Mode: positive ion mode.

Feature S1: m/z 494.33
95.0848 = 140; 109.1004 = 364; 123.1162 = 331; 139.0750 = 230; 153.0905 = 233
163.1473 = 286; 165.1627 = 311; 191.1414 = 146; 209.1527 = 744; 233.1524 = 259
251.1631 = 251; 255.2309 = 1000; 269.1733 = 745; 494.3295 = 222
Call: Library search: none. Formula: undetermined. By mass alone: 165.1627 C12H21+, 163.1473 C12H19+, 123.1162 C9H15+, 109.1004 C8H13+, 95.0848 C7H11+. RT = 19.7 min

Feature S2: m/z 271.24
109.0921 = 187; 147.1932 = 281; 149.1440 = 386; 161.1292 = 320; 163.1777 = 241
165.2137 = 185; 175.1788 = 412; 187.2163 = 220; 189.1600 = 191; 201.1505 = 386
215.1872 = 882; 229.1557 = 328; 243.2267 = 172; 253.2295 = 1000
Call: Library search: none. Formula: undetermined. RT = 16.9 min

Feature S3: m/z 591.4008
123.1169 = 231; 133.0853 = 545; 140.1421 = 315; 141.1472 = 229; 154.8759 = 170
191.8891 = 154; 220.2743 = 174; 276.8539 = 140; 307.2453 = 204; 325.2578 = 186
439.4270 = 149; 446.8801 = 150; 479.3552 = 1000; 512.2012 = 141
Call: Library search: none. Formula: undetermined. By mass alone: 140.1421 C9H18N+, 123.1169 C9H15+. RT = 19.3 min

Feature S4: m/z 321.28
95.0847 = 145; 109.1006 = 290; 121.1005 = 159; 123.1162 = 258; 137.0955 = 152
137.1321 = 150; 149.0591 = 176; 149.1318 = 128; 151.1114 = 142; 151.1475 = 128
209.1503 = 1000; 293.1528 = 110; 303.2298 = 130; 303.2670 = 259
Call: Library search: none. Formula: undetermined. By mass alone: 151.1475 C11H19+, 151.1114 C10H15O+, 149.1318 C11H17+, 137.1321 C10H17+, 123.1162 C9H15+, 121.1005 C9H13+, 109.1006 C8H13+, 95.0847 C7H11+. RT = 17.0 min

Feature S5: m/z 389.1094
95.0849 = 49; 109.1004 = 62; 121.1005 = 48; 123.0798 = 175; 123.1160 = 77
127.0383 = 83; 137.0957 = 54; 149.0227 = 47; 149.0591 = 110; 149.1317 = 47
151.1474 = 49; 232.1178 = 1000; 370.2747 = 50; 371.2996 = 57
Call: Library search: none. Formula: undetermined. By mass alone: 137.0957 C9H13O+, 123.1160 C9H15+, 109.1004 C8H13+. RT = 16.6 min

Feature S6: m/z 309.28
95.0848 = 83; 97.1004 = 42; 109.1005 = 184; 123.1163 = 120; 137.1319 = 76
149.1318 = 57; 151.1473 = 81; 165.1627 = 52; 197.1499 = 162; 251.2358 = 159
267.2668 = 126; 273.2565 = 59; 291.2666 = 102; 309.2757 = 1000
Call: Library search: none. Formula: undetermined. By mass alone: 151.1473 C11H19+, 149.1318 C11H17+, 137.1319 C10H17+, 123.1163 C9H15+, 109.1005 C8H13+, 97.1004 C7H13+, 95.0848 C7H11+. RT = 17.2 min

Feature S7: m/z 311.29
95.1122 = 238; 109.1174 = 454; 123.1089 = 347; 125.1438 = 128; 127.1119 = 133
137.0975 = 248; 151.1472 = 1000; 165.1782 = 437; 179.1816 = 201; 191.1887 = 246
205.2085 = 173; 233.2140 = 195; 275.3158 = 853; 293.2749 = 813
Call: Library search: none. Formula: undetermined. RT = 17.2 min

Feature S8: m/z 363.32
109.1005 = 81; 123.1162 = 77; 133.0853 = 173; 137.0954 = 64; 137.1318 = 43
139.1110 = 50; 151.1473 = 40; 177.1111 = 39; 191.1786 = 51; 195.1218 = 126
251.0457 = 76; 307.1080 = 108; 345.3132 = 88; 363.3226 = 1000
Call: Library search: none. Formula: undetermined. By mass alone: 151.1473 C11H19+, 137.1318 C10H17+, 123.1162 C9H15+, 109.1005 C8H13+. RT = 17.1 min

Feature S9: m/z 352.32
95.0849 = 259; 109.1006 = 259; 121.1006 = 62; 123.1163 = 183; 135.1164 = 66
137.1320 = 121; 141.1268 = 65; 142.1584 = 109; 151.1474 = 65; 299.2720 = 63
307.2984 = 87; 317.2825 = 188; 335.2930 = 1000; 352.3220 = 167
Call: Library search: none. Formula: undetermined. By mass alone: 151.1474 C11H19+, 142.1584 C9H20N+, 137.1320 C10H17+, 135.1164 C10H15+, 123.1163 C9H15+, 121.1006 C9H13+, 109.1006 C8H13+, 95.0849 C7H11+. RT = 17.9 min

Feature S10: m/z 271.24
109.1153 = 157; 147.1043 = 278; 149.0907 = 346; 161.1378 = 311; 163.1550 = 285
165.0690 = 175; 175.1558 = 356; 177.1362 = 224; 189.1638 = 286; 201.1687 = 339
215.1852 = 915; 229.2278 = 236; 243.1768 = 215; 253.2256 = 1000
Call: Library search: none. Formula: undetermined. RT = 15.8 min

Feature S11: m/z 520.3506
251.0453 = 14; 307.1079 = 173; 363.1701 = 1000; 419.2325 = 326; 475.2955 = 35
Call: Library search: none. Formula: undetermined. RT = 19.5 min

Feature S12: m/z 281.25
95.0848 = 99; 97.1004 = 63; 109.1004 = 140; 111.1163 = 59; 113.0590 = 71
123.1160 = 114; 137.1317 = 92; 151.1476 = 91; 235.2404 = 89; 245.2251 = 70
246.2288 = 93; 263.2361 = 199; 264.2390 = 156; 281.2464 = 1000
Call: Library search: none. Formula: undetermined. RT = 18.2 min

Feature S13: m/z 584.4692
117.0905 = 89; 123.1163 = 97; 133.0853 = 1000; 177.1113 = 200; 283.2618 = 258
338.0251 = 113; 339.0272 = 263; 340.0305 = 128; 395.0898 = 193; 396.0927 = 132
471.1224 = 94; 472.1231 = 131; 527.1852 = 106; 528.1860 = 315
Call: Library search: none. Formula: undetermined. By mass alone: 123.1163 C9H15+. RT = 21.1 min

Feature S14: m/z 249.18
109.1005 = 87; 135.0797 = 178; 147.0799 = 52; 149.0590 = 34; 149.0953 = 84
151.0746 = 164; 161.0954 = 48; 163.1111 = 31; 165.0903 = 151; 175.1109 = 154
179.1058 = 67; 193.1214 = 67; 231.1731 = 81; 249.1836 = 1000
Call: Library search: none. Formula: undetermined. By mass alone: 109.1005 C8H13+. RT = 17.4 min

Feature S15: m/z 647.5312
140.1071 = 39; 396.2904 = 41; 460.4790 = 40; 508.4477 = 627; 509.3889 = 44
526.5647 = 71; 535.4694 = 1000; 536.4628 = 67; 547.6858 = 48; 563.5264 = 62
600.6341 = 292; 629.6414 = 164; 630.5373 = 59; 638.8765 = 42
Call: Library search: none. Formula: undetermined. RT = 16.2 min

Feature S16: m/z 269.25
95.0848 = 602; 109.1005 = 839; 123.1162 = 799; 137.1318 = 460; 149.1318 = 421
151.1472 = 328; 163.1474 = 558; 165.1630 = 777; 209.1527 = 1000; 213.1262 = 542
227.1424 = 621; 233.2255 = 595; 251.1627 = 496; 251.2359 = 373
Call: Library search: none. Formula: undetermined. RT = 15.7 min

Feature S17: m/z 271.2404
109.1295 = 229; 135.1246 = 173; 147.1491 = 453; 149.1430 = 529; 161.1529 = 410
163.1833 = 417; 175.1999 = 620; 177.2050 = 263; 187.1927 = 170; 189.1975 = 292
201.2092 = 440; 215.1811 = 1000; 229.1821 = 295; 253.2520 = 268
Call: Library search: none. Formula: undetermined. RT = 19.2 min

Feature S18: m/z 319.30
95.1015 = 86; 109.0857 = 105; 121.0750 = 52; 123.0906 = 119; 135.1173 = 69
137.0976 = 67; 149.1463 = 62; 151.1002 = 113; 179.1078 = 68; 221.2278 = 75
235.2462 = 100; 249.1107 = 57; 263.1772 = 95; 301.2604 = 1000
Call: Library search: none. Formula: undetermined. RT = 21.3 min

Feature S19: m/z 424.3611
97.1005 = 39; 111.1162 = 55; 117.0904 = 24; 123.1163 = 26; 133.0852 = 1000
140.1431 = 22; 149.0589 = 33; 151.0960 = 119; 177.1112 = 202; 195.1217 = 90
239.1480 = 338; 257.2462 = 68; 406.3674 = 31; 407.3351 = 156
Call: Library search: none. Formula: undetermined. By mass alone: 111.1162 C8H15+. RT = 19.6 min

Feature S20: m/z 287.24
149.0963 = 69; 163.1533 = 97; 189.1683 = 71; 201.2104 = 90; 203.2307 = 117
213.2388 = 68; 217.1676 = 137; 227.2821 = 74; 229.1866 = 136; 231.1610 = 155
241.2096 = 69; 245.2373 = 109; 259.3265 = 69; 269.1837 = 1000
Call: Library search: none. Formula: undetermined. RT = 16.9 min

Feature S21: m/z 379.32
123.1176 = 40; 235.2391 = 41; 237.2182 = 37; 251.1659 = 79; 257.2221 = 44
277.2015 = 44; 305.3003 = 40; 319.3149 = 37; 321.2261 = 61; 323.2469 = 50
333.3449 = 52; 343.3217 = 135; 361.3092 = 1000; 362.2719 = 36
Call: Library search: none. Formula: undetermined. RT = 20.3 min

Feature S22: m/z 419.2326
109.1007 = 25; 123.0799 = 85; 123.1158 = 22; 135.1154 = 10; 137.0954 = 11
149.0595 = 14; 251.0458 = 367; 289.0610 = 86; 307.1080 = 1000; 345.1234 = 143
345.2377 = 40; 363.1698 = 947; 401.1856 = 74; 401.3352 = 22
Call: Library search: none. Formula: undetermined. RT = 19.5 min

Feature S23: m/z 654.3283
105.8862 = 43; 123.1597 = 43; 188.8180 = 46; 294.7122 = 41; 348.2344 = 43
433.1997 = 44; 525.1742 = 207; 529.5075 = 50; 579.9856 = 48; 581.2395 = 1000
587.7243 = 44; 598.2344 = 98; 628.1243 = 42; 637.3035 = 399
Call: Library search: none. Formula: undetermined. RT = 18.6 min

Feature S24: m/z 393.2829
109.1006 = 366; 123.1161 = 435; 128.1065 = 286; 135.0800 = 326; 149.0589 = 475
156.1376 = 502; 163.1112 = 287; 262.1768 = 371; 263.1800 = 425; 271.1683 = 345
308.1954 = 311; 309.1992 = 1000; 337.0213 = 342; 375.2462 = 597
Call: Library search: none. Formula: undetermined. By mass alone: 123.1161 C9H15+, 109.1006 C8H13+. RT = 16.7 min

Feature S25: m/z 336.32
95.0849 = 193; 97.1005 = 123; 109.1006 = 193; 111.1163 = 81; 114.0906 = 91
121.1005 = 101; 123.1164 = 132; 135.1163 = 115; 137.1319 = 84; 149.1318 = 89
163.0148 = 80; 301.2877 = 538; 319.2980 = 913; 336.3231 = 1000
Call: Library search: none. Formula: undetermined. By mass alone: 135.1163 C10H15+, 123.1164 C9H15+, 121.1005 C9H13+, 111.1163 C8H15+, 109.1006 C8H13+, 97.1005 C7H13+, 95.0849 C7H11+. RT = 20.5 min

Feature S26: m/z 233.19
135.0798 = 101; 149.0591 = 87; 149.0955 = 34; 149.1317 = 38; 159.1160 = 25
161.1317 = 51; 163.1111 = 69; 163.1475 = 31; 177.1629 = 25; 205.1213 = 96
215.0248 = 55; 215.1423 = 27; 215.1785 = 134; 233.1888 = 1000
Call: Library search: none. Formula: undetermined. By mass alone: 163.1475 C12H19+, 161.1317 C12H17+, 159.1160 C12H15+, 149.1317 C11H17+. RT = 19.4 min

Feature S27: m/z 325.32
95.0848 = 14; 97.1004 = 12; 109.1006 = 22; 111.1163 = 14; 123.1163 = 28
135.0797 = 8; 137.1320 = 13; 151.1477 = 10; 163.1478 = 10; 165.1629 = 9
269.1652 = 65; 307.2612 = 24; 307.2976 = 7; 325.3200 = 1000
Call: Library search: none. Formula: undetermined. By mass alone: 165.1629 C12H21+, 151.1477 C11H19+, 137.1320 C10H17+, 123.1163 C9H15+, 111.1163 C8H15+, 109.1006 C8H13+, 97.1004 C7H13+, 95.0848 C7H11+. RT = 18.8 min

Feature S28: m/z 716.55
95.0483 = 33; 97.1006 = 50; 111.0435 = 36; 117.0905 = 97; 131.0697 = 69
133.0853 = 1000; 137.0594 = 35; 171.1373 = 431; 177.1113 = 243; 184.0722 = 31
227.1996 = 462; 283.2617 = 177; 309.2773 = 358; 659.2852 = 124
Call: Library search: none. Formula: undetermined. RT = 20.9 min

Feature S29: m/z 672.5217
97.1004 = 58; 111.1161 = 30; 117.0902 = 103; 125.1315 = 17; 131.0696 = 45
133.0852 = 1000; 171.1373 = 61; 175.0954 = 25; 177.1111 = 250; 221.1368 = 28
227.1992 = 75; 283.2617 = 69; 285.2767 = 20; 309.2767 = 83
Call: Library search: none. Formula: undetermined. By mass alone: 97.1004 C7H13+. RT = 20.4 min

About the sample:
Species: Homo sapiens
Instrument: LTQ Orbitrap Velos
Sample: time: 48 h; extract: MPLEx chloroform phase (lipids); treatment: icMERS-CoV infection; method: lipidomics, positive mode, HSS T3 column, LTQ Orbitrap Velos; material: primary human microvascular endothelial cells
Project: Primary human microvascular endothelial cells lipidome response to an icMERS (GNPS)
Tags: omics, lipidomics, MERS-CoV
